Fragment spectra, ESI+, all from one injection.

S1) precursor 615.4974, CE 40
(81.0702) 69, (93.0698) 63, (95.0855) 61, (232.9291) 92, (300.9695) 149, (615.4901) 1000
Composition C39H67O5+; not identified further. This scan alone may not settle the call. The spectrum may be mixed. Retention 11.7 min.

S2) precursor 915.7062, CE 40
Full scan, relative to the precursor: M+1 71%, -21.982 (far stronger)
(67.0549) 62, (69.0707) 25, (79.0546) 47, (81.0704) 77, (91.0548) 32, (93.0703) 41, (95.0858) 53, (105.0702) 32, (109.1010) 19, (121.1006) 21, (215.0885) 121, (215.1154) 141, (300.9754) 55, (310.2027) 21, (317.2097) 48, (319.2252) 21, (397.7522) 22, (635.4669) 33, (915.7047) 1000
Ion formula probably C57H96NaO7+. This scan alone may not settle the call. Confidence 0.80. Retention 11.7 min.
Fragment ions: 915.7047 C57H96NaO7+ precursor; 319.2252 C18H32NaO3+; 317.2097 C18H30NaO3+; 121.1006 C9H13+; 109.1010 C8H13+; 105.0702 C8H9+; 95.0858 C7H11+; 93.0703 C7H9+; 91.0548 C7H7+; 81.0704 C6H9+; 79.0546 C6H7+; 69.0707 C5H9+; 67.0549 C5H7+

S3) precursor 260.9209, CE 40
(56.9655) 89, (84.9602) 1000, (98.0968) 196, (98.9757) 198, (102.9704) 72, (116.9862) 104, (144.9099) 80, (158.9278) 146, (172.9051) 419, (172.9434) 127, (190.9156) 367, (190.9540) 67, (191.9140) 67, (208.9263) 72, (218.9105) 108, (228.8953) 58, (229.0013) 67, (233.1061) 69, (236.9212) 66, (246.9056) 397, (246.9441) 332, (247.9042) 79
Likely inorganic or metal-containing ion. Confidence 0.80. The spectrum may be mixed. Retention 11.7 min.

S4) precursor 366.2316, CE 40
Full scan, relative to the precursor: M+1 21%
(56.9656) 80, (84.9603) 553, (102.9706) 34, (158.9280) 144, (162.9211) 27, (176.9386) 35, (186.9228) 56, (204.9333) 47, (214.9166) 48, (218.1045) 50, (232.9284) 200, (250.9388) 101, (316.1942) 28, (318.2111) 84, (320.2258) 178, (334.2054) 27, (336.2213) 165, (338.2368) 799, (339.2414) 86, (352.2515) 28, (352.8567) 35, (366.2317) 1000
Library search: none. No confident formula. Losses from the precursor: CO to 338.2368, CH2O to 336.2213. Retention 11.7 min.

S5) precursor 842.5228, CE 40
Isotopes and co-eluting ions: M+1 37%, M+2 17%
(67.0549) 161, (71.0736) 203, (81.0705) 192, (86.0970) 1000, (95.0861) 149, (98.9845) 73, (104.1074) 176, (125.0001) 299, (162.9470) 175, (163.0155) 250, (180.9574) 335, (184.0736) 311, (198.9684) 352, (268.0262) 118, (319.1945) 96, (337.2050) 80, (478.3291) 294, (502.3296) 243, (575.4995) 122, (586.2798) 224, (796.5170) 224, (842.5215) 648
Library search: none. No confident formula. By mass alone: 104.1074 C5H14NO+, 95.0861 C7H11+, 86.0970 C5H12N+, 81.0705 C6H9+, 67.0549 C5H7+. Often a marker: 104.1074 (choline); isomers are possible. Retention 11.7 min.

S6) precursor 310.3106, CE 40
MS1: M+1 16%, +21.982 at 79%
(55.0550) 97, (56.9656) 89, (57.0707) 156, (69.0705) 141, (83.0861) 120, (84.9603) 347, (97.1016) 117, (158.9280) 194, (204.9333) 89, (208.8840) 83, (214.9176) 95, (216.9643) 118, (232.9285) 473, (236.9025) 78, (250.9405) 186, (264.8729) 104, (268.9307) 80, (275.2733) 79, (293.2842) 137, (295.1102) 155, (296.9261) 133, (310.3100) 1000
Ion formula probably C20H40NO+. This scan alone may not settle the call. Some main peaks are unassigned, so the spectrum may be mixed. Retention 11.7 min.

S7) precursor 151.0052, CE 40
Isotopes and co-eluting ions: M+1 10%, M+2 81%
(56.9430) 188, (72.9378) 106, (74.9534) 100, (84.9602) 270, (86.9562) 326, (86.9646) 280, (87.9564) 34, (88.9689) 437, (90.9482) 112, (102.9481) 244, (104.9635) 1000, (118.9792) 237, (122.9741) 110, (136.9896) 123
Likely inorganic or metal-containing ion. Confidence 0.80. Retention 11.8 min.

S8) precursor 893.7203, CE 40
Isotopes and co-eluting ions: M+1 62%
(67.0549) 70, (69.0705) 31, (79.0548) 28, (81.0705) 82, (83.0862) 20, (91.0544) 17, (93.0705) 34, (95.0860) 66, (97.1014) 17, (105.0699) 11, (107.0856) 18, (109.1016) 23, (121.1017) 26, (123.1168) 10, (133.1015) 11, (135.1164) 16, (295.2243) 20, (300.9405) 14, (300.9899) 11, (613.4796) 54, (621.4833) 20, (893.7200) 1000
Ion formula probably C55H98NaO7+. Retention 11.6 min.
Fragment ions: 893.7200 C55H98NaO7+ precursor; 295.2243 C16H32NaO3+; 135.1164 C10H15+; 133.1015 C10H13+; 123.1168 C9H15+; 121.1017 C9H13+; 109.1016 C8H13+; 107.0856 C8H11+; 105.0699 C8H9+; 97.1014 C7H13+; 95.0860 C7H11+; 93.0705 C7H9+; 91.0544 C7H7+; 83.0862 C6H11+; 81.0705 C6H9+; 79.0548 C6H7+; 69.0705 C5H9+; 67.0549 C5H7+

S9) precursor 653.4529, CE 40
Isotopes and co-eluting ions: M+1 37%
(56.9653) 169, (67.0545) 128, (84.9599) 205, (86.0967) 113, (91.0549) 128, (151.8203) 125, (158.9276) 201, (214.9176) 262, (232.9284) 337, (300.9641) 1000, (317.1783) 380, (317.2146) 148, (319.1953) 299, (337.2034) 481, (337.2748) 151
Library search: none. No confident formula. By mass alone: 91.0549 C7H7+, 86.0967 C5H12N+, 67.0545 C5H7+. Retention 11.7 min.

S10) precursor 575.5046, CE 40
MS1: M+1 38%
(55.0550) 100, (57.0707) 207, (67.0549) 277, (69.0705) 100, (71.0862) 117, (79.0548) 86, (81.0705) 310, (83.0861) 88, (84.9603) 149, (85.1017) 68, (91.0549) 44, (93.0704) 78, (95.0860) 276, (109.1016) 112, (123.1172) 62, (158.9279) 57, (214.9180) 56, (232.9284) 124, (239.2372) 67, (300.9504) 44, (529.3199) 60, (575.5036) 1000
Ion formula probably C37H67O4+. This scan alone may not settle the call. Confidence 0.81. Retention 11.7 min.
Fragment ions: 575.5036 C37H67O4+ precursor; 239.2372 C16H31O+; 123.1172 C9H15+; 109.1016 C8H13+; 95.0860 C7H11+; 93.0704 C7H9+; 91.0549 C7H7+; 85.1017 C6H13+; 83.0861 C6H11+; 81.0705 C6H9+; 79.0548 C6H7+; 71.0862 C5H11+; 69.0705 C5H9+; 67.0549 C5H7+; 57.0707 C4H9+; 55.0550 C4H7+

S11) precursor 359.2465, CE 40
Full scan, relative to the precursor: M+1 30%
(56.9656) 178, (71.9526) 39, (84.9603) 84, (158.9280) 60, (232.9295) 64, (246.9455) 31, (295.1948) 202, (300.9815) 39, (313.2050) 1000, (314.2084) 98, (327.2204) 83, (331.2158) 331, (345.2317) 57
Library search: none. No confident formula. Losses from the precursor: C2H4 to 331.2158, C2H6O to 313.2050. Retention 11.7 min.

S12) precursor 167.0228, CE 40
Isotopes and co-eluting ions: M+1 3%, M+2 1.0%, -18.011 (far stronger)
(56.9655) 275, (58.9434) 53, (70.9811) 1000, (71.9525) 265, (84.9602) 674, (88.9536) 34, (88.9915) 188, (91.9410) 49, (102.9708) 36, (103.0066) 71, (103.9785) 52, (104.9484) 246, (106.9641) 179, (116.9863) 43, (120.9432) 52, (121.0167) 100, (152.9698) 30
Likely inorganic or metal-containing ion. Confidence 0.80. Retention 11.6 min.

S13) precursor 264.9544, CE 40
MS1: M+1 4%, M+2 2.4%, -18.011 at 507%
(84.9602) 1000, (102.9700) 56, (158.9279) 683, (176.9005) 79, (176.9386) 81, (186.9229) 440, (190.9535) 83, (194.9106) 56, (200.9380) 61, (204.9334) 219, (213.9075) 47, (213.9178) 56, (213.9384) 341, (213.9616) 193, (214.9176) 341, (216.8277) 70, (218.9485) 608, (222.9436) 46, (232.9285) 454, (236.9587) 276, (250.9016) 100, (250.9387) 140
Likely inorganic or metal-containing ion. Confidence 0.80. Retention 11.7 min.

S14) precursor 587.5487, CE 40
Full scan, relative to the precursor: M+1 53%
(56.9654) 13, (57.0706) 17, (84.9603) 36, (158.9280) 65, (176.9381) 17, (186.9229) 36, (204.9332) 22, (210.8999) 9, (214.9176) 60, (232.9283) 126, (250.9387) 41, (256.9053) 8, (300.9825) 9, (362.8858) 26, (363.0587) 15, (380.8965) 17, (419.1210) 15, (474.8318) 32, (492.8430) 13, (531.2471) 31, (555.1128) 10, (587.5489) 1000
Likely inorganic or metal-containing ion. Confidence 0.80. Retention 11.7 min.

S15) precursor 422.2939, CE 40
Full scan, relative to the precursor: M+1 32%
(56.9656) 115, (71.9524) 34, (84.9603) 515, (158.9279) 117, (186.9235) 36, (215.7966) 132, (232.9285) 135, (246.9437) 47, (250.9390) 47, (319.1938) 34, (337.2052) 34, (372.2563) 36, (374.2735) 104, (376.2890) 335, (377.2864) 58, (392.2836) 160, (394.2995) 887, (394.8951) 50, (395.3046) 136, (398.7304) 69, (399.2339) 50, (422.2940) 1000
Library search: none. No confident formula. Losses from the precursor: CO to 394.2995, CH2O to 392.2836, CH2O2 to 376.2890. Retention 11.7 min.

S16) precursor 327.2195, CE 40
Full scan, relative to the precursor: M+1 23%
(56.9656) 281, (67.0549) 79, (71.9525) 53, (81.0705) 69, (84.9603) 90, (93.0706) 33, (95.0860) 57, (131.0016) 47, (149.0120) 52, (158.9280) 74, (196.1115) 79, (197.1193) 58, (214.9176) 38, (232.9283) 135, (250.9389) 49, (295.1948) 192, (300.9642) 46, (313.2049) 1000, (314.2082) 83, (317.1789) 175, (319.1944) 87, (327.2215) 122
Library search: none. No confident formula. Losses from the precursor: CH4O to 295.1948. By mass alone: 95.0860 C7H11+, 81.0705 C6H9+, 67.0549 C5H7+. Retention 11.7 min.

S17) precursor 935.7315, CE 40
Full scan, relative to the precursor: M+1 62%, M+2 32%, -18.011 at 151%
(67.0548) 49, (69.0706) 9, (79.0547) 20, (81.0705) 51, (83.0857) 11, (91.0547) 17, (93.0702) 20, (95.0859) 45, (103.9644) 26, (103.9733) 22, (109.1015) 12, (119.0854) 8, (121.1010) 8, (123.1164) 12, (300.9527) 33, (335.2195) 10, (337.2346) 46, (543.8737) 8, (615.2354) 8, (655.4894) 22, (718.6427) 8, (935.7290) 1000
Ion formula probably C57H100NaO8+. Confidence 0.63. Retention 11.7 min.
Fragment ions: 935.7290 C57H100NaO8+ precursor; 335.2195 C18H32NaO4+; 123.1164 C9H15+; 121.1010 C9H13+; 119.0854 C9H11+; 109.1015 C8H13+; 95.0859 C7H11+; 93.0702 C7H9+; 91.0547 C7H7+; 83.0857 C6H11+; 81.0705 C6H9+; 79.0547 C6H7+; 69.0706 C5H9+; 67.0548 C5H7+

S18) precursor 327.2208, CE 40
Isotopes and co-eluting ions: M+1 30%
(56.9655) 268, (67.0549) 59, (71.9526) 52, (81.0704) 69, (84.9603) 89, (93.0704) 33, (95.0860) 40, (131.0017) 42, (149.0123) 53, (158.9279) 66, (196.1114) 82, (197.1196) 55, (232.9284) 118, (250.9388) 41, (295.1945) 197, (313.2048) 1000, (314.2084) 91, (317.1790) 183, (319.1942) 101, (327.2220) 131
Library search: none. No confident formula. Losses from the precursor: CH4O to 295.1945. By mass alone: 81.0704 C6H9+, 67.0549 C5H7+. Retention 11.7 min.

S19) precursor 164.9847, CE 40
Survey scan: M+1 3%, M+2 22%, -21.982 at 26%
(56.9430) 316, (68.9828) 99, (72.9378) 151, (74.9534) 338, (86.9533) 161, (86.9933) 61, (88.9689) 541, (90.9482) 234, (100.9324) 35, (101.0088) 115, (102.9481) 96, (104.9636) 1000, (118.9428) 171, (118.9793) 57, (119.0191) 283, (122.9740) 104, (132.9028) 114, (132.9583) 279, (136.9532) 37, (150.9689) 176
Likely inorganic or metal-containing ion. Confidence 0.80. Retention 11.7 min.

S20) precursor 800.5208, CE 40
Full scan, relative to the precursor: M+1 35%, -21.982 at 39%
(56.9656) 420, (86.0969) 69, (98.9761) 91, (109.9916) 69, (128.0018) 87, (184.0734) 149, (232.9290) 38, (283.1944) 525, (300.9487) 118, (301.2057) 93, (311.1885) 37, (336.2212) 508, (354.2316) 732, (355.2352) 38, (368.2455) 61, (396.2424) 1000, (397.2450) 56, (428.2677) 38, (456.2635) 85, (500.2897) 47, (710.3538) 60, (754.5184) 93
Tentatively the lipid PC 36:6 (C44H76NO8P, [M+Na]+). Another ion of the same compound would help confirm this. Confidence 0.54. Retention 11.7 min.
Fragment ions: 754.5184 C43H74NNaO6P+ (loss of CH2O2); 368.2455 C20H34NO5+; 283.1944 C19H25NO+•; 86.0969 C5H12N+

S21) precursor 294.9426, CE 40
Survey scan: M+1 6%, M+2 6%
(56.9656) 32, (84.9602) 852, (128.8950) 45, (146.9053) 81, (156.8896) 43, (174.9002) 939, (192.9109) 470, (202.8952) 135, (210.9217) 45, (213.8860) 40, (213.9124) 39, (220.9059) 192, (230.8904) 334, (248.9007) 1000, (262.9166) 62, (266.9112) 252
Likely inorganic or metal-containing ion. Confidence 0.80. Retention 11.7 min.

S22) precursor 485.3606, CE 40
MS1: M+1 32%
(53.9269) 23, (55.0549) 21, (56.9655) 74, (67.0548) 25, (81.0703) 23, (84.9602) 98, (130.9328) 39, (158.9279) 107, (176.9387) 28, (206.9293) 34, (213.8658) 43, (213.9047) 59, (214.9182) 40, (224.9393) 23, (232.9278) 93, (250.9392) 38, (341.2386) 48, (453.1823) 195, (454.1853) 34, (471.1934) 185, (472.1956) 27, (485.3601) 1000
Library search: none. No confident formula. By mass alone: 81.0703 C6H9+, 67.0548 C5H7+, 55.0549 C4H7+. Retention 11.7 min.

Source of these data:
Sample origin: Triticum aestivum
MS platform: Thermo Q Exactive HF-X Orbitrap
Extract: 80% methanol
Strain: Zhoumai 22
Material: grain
Method: positive polarity, C18
Run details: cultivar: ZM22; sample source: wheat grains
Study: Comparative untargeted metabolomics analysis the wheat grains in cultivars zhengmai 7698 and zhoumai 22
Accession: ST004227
